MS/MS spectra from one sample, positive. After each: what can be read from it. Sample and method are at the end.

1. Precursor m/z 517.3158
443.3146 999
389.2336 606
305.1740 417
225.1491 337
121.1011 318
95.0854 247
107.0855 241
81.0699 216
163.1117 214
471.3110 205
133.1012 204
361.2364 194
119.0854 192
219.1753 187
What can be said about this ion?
Fragments with one fitting formula: 163.1117 C11H15O+, 121.1011 C9H13+, 119.0854 C9H11+, 107.0855 C8H11+, 95.0854 C7H11+, 81.0699 C6H9+. Retention 10.5 min.

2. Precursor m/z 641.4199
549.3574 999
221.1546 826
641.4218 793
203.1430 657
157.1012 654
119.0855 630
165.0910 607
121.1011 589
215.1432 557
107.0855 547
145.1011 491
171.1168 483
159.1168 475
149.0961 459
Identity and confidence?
Fragments with one fitting formula: 171.1168 C13H15+, 159.1168 C12H15+, 157.1012 C12H13+, 149.0961 C10H13O+, 121.1011 C9H13+, 119.0855 C9H11+, 107.0855 C8H11+. Retention 10.4 min.

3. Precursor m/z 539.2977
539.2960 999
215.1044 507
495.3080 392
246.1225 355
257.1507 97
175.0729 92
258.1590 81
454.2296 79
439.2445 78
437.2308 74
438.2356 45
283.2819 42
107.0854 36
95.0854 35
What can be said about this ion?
Fragments with one fitting formula: 107.0854 C8H11+, 95.0854 C7H11+. Retention 10.5 min.

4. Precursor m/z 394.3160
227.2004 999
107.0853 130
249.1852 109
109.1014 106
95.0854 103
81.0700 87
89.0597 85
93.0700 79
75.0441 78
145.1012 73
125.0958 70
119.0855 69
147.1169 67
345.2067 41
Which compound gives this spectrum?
Fragments with one fitting formula: 147.1169 C11H15+, 125.0958 C8H13O+, 119.0855 C9H11+, 109.1014 C8H13+, 107.0853 C8H11+, 95.0854 C7H11+, 93.0700 C7H9+, 89.0597 C4H9O2+, 81.0700 C6H9+, 75.0441 C3H7O2+. Retention 10.6 min.

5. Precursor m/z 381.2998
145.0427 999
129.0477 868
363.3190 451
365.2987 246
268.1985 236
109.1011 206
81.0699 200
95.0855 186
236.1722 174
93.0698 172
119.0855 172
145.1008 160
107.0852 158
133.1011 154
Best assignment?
Fragments with one fitting formula: 119.0855 C9H11+, 109.1011 C8H13+, 107.0852 C8H11+, 95.0855 C7H11+, 93.0698 C7H9+, 81.0699 C6H9+. Retention 10.5 min.

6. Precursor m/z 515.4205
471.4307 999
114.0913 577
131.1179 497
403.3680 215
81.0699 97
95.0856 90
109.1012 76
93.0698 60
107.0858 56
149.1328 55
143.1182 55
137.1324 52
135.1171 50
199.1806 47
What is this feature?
Fragments with one fitting formula: 149.1328 C11H17+, 143.1182 C7H15N2O+, 137.1324 C10H17+, 131.1179 C6H15N2O+, 114.0913 C6H12NO+, 109.1012 C8H13+, 107.0858 C8H11+, 95.0856 C7H11+, 93.0698 C7H9+, 81.0699 C6H9+. Retention 10.2 min.

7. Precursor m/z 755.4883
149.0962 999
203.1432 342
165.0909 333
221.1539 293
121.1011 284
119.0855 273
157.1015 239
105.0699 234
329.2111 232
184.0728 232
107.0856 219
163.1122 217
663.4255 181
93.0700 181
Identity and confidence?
Fragments with one fitting formula: 163.1122 C11H15O+, 157.1015 C12H13+, 149.0962 C10H13O+, 121.1011 C9H13+, 119.0855 C9H11+, 107.0856 C8H11+, 105.0699 C8H9+, 93.0700 C7H9+. Retention 10.2 min.

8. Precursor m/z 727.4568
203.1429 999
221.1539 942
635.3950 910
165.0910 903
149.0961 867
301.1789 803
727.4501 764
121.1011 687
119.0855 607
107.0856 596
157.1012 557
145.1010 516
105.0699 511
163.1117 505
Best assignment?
Fragments with one fitting formula: 163.1117 C11H15O+, 157.1012 C12H13+, 149.0961 C10H13O+, 121.1011 C9H13+, 119.0855 C9H11+, 107.0856 C8H11+, 105.0699 C8H9+. Retention 10.4 min.

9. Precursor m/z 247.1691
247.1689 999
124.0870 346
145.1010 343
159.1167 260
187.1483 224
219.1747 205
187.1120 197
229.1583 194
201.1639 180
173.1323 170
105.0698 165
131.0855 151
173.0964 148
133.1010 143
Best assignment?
The ion at 124.0870 would be the monomer if this is a proton-bound dimer. Fragments with one fitting formula: 173.1323 C13H17+, 159.1167 C12H15+, 131.0855 C10H11+, 105.0698 C8H9+. Retention 10.3 min.

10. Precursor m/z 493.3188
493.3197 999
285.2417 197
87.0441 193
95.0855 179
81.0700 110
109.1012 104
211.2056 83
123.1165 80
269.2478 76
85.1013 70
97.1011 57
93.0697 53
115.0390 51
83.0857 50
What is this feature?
Fragments with one fitting formula: 123.1165 C9H15+, 115.0390 C5H7O3+, 109.1012 C8H13+, 97.1011 C7H13+, 95.0855 C7H11+, 93.0697 C7H9+, 87.0441 C4H7O2+, 85.1013 C6H13+, 83.0857 C6H11+, 81.0700 C6H9+. Retention 10.4 min.

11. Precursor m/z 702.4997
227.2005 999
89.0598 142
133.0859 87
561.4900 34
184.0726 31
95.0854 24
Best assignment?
Fragments with one fitting formula: 89.0598 C4H9O2+. Retention 10.5 min.

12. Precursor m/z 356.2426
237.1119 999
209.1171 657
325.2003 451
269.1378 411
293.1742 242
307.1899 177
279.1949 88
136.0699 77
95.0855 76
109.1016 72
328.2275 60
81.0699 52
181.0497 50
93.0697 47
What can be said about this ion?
Fragments with one fitting formula: 109.1016 C8H13+, 95.0855 C7H11+, 81.0699 C6H9+. Retention 10.1 min.

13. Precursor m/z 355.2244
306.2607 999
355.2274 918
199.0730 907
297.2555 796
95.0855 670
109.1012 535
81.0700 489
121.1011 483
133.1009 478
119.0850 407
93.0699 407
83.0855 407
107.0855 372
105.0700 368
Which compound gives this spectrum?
Fragments with one fitting formula: 121.1011 C9H13+, 119.0850 C9H11+, 109.1012 C8H13+, 107.0855 C8H11+, 105.0700 C8H9+, 95.0855 C7H11+, 93.0699 C7H9+, 83.0855 C6H11+, 81.0700 C6H9+. Retention 10.3 min.

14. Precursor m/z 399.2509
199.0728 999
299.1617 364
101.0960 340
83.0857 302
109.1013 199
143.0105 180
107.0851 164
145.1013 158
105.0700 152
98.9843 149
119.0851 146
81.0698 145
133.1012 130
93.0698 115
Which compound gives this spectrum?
Fragments with one fitting formula: 119.0851 C9H11+, 109.1013 C8H13+, 107.0851 C8H11+, 105.0700 C8H9+, 101.0960 C6H13O+, 93.0698 C7H9+, 83.0857 C6H11+, 81.0698 C6H9+. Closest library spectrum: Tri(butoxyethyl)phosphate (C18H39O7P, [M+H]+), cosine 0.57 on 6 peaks; too weak to name it. Retention 10.5 min.

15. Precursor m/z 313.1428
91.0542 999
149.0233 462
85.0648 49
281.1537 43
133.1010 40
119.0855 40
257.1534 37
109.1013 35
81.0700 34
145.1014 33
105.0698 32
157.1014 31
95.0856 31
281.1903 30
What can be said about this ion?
Fragments with one fitting formula: 91.0542 C7H7+. Commonly read as 91.0542 (benzyl or tropylium), though other structures fit. Retention 10.5 min.

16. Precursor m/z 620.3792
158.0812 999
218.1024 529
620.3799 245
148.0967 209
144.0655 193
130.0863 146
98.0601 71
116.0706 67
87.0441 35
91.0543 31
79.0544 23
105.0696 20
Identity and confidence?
Fragments with one fitting formula: 158.0812 C7H12NO3+, 148.0967 C6H14NO3+, 144.0655 C6H10NO3+, 130.0863 C6H12NO2+, 116.0706 C5H10NO2+, 98.0601 C5H8NO+. Retention 10.5 min.

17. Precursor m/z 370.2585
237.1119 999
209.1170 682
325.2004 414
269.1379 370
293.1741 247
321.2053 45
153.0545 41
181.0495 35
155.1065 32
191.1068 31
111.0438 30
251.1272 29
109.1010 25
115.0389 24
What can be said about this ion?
No annotation. Retention 10.1 min.

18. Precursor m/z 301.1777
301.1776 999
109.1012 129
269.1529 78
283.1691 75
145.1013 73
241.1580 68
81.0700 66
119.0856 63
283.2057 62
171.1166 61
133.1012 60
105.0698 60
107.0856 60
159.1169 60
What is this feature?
Fragments with one fitting formula: 171.1166 C13H15+, 159.1169 C12H15+, 119.0856 C9H11+, 109.1012 C8H13+, 107.0856 C8H11+, 105.0698 C8H9+, 81.0700 C6H9+. Retention 10.3 min.

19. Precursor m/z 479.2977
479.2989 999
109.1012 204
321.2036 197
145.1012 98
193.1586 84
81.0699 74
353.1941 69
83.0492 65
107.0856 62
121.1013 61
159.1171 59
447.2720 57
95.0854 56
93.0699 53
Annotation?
Fragments with one fitting formula: 159.1171 C12H15+, 121.1013 C9H13+, 109.1012 C8H13+, 107.0856 C8H11+, 95.0854 C7H11+, 93.0699 C7H9+, 83.0492 C5H7O+, 81.0699 C6H9+. Retention 10.2 min.

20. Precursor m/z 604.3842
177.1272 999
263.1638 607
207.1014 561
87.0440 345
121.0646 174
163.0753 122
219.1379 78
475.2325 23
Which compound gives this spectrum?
Fragments with one fitting formula: 121.0646 C8H9O+, 87.0440 C4H7O2+. Retention 10.6 min.

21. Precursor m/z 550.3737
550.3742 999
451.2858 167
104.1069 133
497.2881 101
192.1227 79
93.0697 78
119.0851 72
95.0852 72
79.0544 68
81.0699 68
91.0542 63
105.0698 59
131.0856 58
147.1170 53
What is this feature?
Fragments with one fitting formula: 147.1170 C11H15+, 131.0856 C10H11+, 119.0851 C9H11+, 105.0698 C8H9+, 104.1069 C5H14NO+, 95.0852 C7H11+, 93.0697 C7H9+, 91.0542 C7H7+, 81.0699 C6H9+, 79.0544 C6H7+. Commonly read as 104.1069 (choline), 91.0542 (benzyl or tropylium), though other structures fit. Retention 10.2 min.

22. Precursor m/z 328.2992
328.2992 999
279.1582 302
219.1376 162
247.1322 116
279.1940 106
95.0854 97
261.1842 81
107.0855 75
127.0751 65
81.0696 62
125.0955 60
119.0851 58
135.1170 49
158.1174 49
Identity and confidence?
Fragments with one fitting formula: 135.1170 C10H15+, 127.0751 C7H11O2+, 119.0851 C9H11+, 107.0855 C8H11+, 95.0854 C7H11+, 81.0696 C6H9+. Retention 10.1 min.

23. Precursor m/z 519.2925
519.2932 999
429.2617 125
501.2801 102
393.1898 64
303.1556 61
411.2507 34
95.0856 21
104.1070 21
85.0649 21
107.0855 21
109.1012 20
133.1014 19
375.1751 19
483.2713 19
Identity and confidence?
Fragments with one fitting formula: 109.1012 C8H13+, 107.0855 C8H11+, 104.1070 C5H14NO+, 95.0856 C7H11+, 85.0649 C5H9O+. Commonly read as 104.1070 (choline), though other structures fit. Retention 10.3 min.

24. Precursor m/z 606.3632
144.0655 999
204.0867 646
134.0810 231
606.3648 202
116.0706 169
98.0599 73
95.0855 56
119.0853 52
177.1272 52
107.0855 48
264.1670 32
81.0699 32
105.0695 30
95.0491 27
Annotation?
Fragments with one fitting formula: 144.0655 C6H10NO3+, 134.0810 C5H12NO3+, 119.0853 C9H11+, 116.0706 C5H10NO2+, 98.0599 C5H8NO+, 95.0855 C7H11+. Retention 10.3 min.

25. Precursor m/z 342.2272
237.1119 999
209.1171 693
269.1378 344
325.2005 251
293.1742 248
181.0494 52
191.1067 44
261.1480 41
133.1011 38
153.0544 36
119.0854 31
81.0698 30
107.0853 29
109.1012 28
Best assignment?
No confident match or formula. Retention 10.1 min.

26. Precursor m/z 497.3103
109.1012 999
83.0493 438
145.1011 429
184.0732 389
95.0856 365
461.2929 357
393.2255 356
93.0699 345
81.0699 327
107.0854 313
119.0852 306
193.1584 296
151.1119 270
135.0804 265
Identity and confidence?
Fragments with one fitting formula: 151.1119 C10H15O+, 135.0804 C9H11O+, 119.0852 C9H11+, 109.1012 C8H13+, 107.0854 C8H11+, 95.0856 C7H11+, 93.0699 C7H9+, 83.0493 C5H7O+, 81.0699 C6H9+. Retention 10.3 min.

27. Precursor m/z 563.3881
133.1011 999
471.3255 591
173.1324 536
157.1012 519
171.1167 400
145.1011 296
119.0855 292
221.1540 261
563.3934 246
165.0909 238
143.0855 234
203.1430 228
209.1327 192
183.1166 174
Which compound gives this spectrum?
Fragments with one fitting formula: 173.1324 C13H17+, 171.1167 C13H15+, 157.1012 C12H13+, 143.0855 C11H11+, 119.0855 C9H11+. Retention 10.6 min.

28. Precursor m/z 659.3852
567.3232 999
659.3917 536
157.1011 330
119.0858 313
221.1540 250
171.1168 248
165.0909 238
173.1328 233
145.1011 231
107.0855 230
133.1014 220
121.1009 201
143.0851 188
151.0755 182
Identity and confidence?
Fragments with one fitting formula: 173.1328 C13H17+, 171.1168 C13H15+, 157.1011 C12H13+, 151.0755 C9H11O2+, 143.0851 C11H11+, 121.1009 C9H13+, 119.0858 C9H11+, 107.0855 C8H11+. Retention 10.1 min.

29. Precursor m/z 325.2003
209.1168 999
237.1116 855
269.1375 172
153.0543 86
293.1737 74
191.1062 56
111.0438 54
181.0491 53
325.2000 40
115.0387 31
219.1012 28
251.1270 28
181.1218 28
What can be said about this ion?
Fragments with one fitting formula: 153.0543 C8H9O3+, 111.0438 C6H7O2+. Retention 10.1 min.
